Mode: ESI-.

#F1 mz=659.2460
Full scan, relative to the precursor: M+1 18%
141.014,3.5 356.147,4.5 484.203,24.7 564.197,5.6 623.237,28.1(C26H35N6O12- (2 H2O lost)) 641.216,35.9 641.242,100.0(C26H37N6O13- (H2O lost)) 659.246,80.6(C26H39N6O14- precursor)
What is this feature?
C26H39N6O14-; most likely C26H40N6O14 as [M-H]-. No structure assigned. It comes off at 7.3 min. Collision energy 30.

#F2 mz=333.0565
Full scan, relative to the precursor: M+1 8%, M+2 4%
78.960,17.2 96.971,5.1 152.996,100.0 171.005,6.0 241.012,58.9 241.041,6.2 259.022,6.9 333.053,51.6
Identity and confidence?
Precursor loses C6H12O6 to 152.996. Candidate ion formulas, none certain: C9H18O11P- (92% of fragment height). Top candidate: [M-H]- of C9H19O11P. Under C9H18O11P-: peaks explained: 259.022 C6H12O9P-, 241.012 C6H10O8P-, 171.005 C3H8O6P-, 152.996 C3H6O5P-, 96.971 H2O4P-, 78.960 O3P-. It comes off at 6.9 min. Collision energy 30.

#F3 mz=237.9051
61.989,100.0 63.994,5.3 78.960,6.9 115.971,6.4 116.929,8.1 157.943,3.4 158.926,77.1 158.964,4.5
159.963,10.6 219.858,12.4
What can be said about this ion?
Reads as inorganic or metal-containing ion. It comes off at 7.4 min. Collision energy 30.

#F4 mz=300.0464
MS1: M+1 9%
78.959,100.0(O3P-) 96.970,5.8(H2O4P-)
Best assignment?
C8H15NO9P-; most likely C8H16NO9P as [M-H]-. No structure assigned. Likely class: Organooxygen compounds. It comes off at 7.2 min. Collision energy 30.
Ranked candidates for C8H16NO9P [M-H]-: N-Acetyl-glucosamine 1-phosphate, CC(=O)NC1C(OP(=O)(O)O)OC(CO)C(O)C1O, p=0.28 | N-Acetyl-D-Glucosamine 6-Phosphate, CC(=O)NC1C(O)OC(COP(=O)(O)O)C(O)C1O, p=0.05 | other, p=0.67

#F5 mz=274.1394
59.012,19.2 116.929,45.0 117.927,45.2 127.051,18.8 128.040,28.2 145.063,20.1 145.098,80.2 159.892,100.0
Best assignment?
Precursor loses C5H7NO3 to 145.098. Low-mass fragments fit 59.012 C2H3O2-. The spectrum may be mixed. It comes off at 7.4 min. Collision energy 30.

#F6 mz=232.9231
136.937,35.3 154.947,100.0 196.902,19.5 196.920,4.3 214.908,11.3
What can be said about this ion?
Reads as inorganic or metal-containing ion. The spectrum may be mixed. It comes off at 7.0 min. Collision energy 30.

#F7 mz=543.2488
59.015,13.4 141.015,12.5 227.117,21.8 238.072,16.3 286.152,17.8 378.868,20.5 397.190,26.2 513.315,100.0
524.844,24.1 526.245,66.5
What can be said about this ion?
Precursor loses C6H10O4 to 397.190. Low-mass fragments fit 59.015 C2H3O2-. It comes off at 7.8 min. Collision energy 30.

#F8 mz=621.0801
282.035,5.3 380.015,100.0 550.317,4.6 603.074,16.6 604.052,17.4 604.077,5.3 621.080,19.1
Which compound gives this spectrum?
Precursor loses NH3 to 604.052, H2O to 603.074. It comes off at 7.1 min. Collision energy 30.

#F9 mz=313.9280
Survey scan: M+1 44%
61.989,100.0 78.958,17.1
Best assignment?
Reads as inorganic or metal-containing ion. A better scan would help confirm this. It comes off at 7.0 min. Collision energy 30.

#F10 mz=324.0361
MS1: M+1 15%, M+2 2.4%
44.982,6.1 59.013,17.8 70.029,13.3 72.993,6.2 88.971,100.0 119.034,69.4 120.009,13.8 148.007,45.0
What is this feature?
Precursor loses C6H8O6 to 148.007. Low-mass fragments fit 72.993 C2HO3-, 70.029 C3H4NO-, 59.013 C2H3O2-. Candidate ion formulas, none certain: C14H14NO4S2- (93% of fragment height). It comes off at 7.0 min. Collision energy 30.

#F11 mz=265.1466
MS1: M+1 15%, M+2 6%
96.959,100.0(HO4S- (C12H24 lost)) 265.144,52.8(C12H25O4S- precursor)
Which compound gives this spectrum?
Likely Dodecyl sulfate, CCCCCCCCCCCCOS(=O)(=O)O or a close isomer (C12H26O4S, [M-H]-). It comes off at 7.0 min. Collision energy 30.
Ranked candidates for C12H26O4S [M-H]-: Dodecyl sulfate, CCCCCCCCCCCCOS(=O)(=O)O, p=0.40 | other, p=0.60

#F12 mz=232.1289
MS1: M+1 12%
61.988,43.6 145.098,100.0(C6H13N2O2- (C3H5NO2 lost))
Identity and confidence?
Ion formula probably C9H18N3O4-. It comes off at 7.2 min. Collision energy 30.

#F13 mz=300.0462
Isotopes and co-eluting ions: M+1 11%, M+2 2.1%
78.959,100.0(O3P-) 96.970,3.5
Identity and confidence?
Ion formula probably C8H15NO9P-. It comes off at 7.2 min. Collision energy 30.
Ranked candidates for C8H16NO9P [M-H]-: N-Acetyl-glucosamine 1-phosphate, CC(=O)NC1C(OP(=O)(O)O)OC(CO)C(O)C1O, p=0.15 | other, p=0.85

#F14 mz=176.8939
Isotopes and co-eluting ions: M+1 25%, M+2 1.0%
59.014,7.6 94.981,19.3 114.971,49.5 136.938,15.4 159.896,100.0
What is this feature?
Reads as inorganic or metal-containing ion. A better scan would help confirm this. It comes off at 7.0 min. Collision energy 30.

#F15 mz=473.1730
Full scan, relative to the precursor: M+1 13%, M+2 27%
130.062,17.3(C4H8N3O2-) 226.094,30.0 227.081,34.4 228.063,33.3 244.106,87.0 340.140,17.2 341.116,28.2 358.144,100.0
455.167,19.3(C16H23N8O8- (H2O lost)) 456.160,48.7
Which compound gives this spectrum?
C16H25N8O9-; most likely C16H26N8O9 as [M-H]-. No structure assigned. A better scan would help confirm this. It comes off at 7.0 min. Collision energy 30.
Ranked candidates for C16H26N8O9 [M-H]-: NCC(=O)NCC(=O)NC(CC(N)=O)C(=O)NC(CC(N)=O)C(=O)NC(CC(N)=O)C(=O)O, p=0.07 | NC(=O)CC(N)C(=O)NC(CC(N)=O)C(=O)NC(CC(N)=O)C(=O)NC(CC(N)=O)C(=O)O (in silico), p=0.05 | NC(=O)CC(N)C(=O)NCC(=O)NCC(=O)NC(CC(N)=O)C(=O)NC(CC(N)=O)C(=O)O, p=0.05 | NCC(=O)NCC(=O)NCC(=O)NCC(=O)NCC(=O)NCC(=O)NCC(=O)NCC(=O)O, p=0.04 | NCC(=O)NCC(=O)NCC(=O)NCC(=O)NC(CC(N)=O)C(=O)NC(CC(N)=O)C(=O)O, p=0.03 | other, p=0.76

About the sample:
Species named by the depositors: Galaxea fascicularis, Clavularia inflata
Mass spectrometer: ABI Sciex 6600 TripleTOF
Sample metadata: time: 72 h; method: HILIC, negative mode; treatment: control (27 °C); material: whole coral holobiont; chromatography: HILIC; ACQUITY UPLC BEH Amide (100 x 2.1mm,1.7um)
Data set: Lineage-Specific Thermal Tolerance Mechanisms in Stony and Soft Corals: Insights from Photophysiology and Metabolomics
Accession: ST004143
